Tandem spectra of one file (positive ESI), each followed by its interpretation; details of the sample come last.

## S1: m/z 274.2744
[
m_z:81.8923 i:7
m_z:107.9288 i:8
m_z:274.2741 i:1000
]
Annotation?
Best ion formula, uncertain: C16H36NO2+. This scan alone may not settle the call.

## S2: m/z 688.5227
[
m_z:56.0680 i:73
m_z:69.0169 i:73
m_z:87.0445 i:99 label:C4H7O2+
m_z:89.0599 i:876 label:C4H9O2+
m_z:108.0525 i:101
m_z:133.0858 i:1000 label:C6H13O3+
m_z:177.1122 i:195 label:C8H17O4+
m_z:543.8481 i:103
]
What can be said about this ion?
Ion C34H74NO12+, likely [M+NH4]+ of C34H70O12; structure open.
Possible structures for C34H70O12 [M+NH4]+ (probability): CCCCCCCCCCCCOCCOCCOCCOCCOCCOCCOCCOCCOCCOCCOCCO (36%) | CCCCCCCCCCC(C)OCCOCCOCCOCCOCCOCCOCCOCCOCCOCCOCCO (in silico) (4%) | other (60%)

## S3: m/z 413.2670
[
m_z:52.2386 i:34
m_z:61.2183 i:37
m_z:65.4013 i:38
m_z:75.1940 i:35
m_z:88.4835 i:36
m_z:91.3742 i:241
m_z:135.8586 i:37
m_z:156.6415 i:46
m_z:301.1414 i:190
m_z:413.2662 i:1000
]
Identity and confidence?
Ion formula C24H38NaO4+; adduct and structure open. This scan alone may not settle the call.

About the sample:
Source: Homo sapiens
Instrument: Thermo Q Exactive Orbitrap
Strain: LNCaP AI
Material: LNCaP AI cells
Method: positive polarity, reversed-phase C18
Extract: butanol-methanol (1:1)
Sample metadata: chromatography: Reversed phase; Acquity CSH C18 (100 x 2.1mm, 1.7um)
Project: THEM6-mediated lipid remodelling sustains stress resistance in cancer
